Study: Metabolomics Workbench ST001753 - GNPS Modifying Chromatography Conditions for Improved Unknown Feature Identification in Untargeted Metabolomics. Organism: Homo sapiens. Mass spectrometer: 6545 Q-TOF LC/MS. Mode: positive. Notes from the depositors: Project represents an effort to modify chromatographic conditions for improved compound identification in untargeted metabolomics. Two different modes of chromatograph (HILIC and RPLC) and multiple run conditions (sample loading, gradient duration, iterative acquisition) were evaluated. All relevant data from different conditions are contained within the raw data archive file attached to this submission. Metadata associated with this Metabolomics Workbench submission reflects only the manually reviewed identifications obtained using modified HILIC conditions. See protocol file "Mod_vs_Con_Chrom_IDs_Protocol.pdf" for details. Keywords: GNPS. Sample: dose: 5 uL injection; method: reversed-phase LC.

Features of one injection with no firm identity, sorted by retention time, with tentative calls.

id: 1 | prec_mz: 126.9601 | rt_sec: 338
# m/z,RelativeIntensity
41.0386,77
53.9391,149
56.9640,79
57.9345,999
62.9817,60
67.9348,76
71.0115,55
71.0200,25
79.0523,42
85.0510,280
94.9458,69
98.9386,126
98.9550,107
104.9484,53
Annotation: Reads as inorganic or metal-containing ion.

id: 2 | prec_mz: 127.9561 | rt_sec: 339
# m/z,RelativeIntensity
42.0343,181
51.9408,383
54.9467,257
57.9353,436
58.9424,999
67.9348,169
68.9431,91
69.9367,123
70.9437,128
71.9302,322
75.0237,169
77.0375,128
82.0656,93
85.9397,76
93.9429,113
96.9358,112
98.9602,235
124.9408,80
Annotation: Reads as inorganic or metal-containing ion.

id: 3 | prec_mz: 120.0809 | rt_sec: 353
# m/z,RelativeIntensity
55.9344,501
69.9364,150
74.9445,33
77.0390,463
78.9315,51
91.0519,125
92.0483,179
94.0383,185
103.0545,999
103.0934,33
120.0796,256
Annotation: Tentative composition C8H10N+. The call may need more than this one scan.
Fragment ions: 77.0390 C6H5+ (C2H5N lost); 92.0483 C6H6N+ (C2H4 lost); 103.0545 C8H7+ (NH3 lost); 120.0796 C8H10N+ precursor

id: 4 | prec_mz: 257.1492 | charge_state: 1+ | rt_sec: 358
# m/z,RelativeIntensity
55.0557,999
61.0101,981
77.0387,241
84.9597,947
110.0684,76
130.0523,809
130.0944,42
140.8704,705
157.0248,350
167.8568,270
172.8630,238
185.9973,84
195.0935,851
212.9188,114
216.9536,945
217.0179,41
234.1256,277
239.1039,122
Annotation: Ion formula C12H21N2O4+; adduct and structure open. This scan alone may not settle the call. Much of the strong signal is not assigned to this ion.

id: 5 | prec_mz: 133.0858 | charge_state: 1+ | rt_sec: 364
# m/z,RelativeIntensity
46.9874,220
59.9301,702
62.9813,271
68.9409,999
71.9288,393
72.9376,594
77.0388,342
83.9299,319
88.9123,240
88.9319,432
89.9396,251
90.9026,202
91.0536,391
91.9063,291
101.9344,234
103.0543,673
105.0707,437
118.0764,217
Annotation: Tentative composition C6H13O3+. Much of the strong signal is not assigned to this ion.

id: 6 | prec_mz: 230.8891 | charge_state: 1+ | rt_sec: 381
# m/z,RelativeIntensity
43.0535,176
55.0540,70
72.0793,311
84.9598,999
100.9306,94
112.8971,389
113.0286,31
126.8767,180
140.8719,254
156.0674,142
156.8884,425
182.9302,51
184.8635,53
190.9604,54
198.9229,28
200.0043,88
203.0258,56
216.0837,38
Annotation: Reads as inorganic or metal-containing ion.

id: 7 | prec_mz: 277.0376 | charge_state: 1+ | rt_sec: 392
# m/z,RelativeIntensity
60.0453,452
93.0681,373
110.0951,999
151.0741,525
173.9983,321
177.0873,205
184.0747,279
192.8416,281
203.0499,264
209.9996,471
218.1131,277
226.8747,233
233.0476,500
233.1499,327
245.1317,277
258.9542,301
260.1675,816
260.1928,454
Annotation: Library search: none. Formula: undetermined. Neutral losses: CO2 to 233.0476. Fragments with one fitting formula: 60.0453 C2H6NO+.

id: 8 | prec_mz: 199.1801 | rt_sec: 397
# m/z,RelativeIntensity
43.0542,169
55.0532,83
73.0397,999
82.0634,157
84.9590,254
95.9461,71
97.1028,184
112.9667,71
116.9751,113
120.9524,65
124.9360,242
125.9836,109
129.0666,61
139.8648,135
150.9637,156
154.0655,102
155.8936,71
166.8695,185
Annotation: Tentative composition C11H23N2O+. The call may need more than this one scan. Much of the strong signal is not assigned to this ion.

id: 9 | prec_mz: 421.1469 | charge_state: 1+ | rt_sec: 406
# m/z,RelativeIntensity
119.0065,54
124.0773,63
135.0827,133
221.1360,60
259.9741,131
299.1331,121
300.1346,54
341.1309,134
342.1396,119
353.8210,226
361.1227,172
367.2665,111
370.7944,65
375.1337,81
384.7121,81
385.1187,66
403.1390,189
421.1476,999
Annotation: Tentative composition C19H26NaO9+. Another ion of the same compound would help confirm this.

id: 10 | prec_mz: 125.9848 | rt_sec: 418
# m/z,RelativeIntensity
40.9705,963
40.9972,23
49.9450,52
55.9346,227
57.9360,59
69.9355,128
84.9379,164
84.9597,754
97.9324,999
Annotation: Reads as inorganic or metal-containing ion.

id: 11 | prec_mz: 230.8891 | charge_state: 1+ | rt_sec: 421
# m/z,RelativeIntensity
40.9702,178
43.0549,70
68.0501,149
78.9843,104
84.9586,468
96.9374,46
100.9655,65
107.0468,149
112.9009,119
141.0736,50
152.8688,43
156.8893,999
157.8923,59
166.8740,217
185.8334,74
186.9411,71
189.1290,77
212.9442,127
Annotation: Reads as inorganic or metal-containing ion. This scan alone may not settle the call.

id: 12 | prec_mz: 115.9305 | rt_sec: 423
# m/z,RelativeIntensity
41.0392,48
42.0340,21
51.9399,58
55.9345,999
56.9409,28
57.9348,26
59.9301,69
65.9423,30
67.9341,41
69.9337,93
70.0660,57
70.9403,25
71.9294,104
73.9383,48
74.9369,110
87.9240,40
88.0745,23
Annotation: Reads as inorganic or metal-containing ion.

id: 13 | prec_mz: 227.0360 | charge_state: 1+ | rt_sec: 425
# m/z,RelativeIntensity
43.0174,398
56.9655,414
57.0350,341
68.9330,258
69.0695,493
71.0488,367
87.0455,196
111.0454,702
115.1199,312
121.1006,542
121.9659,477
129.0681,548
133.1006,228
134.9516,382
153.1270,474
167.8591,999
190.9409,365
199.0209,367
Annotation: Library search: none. Formula: undetermined. Fragments with one fitting formula: 69.0695 C5H9+, 43.0174 C2H3O+.

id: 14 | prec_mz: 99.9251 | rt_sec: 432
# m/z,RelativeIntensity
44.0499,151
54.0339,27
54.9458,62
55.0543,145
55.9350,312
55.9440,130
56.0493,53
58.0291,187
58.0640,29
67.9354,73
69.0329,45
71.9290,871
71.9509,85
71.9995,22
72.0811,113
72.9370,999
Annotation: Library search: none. Formula: undetermined. Neutral losses: CO to 71.9290, CO2 to 55.9350.

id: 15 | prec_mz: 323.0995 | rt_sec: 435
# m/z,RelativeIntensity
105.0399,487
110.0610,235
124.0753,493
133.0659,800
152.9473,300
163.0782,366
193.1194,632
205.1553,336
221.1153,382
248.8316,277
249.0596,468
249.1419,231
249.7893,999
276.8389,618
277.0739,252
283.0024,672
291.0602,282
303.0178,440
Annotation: Ion formula C16H16N2NaO4+; adduct and structure open. Another ion of the same compound would help confirm this. Much of the strong signal is not assigned to this ion.

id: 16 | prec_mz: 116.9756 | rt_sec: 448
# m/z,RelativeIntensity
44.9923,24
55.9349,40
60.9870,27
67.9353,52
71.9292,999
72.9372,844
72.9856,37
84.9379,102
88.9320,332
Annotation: Reads as inorganic or metal-containing ion.

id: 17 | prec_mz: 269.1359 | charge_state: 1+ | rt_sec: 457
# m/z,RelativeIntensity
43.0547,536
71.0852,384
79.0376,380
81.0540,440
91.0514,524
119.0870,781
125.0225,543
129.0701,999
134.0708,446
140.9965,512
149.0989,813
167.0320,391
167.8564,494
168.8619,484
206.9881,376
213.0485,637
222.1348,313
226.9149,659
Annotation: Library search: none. Formula: undetermined. Fragments with one fitting formula: 129.0701 C10H9+, 71.0852 C5H11+, 43.0547 C3H7+.

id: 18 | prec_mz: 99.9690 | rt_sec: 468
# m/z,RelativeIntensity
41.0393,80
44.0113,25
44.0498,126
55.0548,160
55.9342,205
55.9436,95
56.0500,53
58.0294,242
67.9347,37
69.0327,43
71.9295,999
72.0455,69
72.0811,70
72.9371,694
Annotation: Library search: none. Formula: undetermined.

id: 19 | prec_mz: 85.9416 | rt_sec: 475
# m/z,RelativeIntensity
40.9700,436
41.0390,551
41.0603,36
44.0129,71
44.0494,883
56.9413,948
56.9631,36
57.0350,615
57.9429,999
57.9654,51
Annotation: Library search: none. Formula: undetermined.

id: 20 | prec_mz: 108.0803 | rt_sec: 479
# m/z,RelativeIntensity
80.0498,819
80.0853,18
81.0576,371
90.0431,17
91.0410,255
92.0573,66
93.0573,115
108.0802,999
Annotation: [M+H]+ of C7H9N; best candidate, uncertain: 4-Methylaniline, Cc1ccc(N)cc1.
Candidates for C7H9N [M+H]+, with the chance of each: 69% 4-Methylaniline, Cc1ccc(N)cc1; 31% other
Fragment ions: 80.0498 C5H6N+ (C2H4 lost); 93.0573 C6H7N+•; 108.0802 C7H10N+ precursor

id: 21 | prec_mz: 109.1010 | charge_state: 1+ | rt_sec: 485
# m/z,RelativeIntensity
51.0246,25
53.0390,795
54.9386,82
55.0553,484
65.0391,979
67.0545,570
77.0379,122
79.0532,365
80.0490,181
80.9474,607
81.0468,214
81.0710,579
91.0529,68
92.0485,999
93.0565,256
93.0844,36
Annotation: Ion formula C8H13+; adduct and structure open.
Fragment ions: 53.0390 C4H5+ (C4H8 lost); 55.0553 C4H7+ (C4H6 lost); 65.0391 C5H5+ (C3H8 lost); 67.0545 C5H7+ (C3H6 lost); 79.0532 C6H7+ (C2H6 lost); 81.0710 C6H9+ (C2H4 lost)

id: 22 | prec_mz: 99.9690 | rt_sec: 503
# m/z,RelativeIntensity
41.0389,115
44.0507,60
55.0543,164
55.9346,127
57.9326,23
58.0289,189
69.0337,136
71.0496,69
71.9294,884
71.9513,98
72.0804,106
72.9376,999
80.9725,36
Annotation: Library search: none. Formula: undetermined.

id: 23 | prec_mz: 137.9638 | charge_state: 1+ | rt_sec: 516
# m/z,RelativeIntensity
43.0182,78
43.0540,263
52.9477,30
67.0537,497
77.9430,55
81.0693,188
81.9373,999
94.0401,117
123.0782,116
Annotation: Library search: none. Formula: undetermined.

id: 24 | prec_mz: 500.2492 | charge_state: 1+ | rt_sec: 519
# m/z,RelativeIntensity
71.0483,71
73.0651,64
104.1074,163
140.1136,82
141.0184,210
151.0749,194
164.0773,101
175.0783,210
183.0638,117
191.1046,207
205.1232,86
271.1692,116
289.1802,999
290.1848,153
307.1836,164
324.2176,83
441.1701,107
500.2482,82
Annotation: Tentative composition C24H38NO10+.
Fragment ions: 71.0483 C4H7O+; 73.0651 C4H9O+; 141.0184 C6H5O4+; 151.0749 C9H11O2+; 183.0638 C9H11O4+; 205.1232 C13H17O2+; 271.1692 C18H23O2+; 289.1802 C18H25O3+; 324.2176 C18H30NO4+; 500.2482 C24H38NO10+ precursor

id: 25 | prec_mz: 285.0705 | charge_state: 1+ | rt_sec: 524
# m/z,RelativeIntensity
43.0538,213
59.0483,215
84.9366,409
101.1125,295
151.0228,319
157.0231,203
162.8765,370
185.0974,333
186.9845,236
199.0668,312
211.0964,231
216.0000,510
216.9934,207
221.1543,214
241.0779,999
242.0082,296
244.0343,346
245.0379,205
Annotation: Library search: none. Formula: undetermined. Fragments with one fitting formula: 59.0483 C3H7O+, 43.0538 C3H7+.
